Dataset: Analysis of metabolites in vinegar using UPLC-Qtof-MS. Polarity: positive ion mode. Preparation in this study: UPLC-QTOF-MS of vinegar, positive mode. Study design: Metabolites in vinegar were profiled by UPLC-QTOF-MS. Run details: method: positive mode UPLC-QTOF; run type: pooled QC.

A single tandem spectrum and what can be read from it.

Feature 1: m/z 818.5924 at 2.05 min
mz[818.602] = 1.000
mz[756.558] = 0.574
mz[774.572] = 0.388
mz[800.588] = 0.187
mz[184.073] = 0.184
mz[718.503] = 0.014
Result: Ion formula probably C44H85NO10P+. This scan alone may not settle the call.
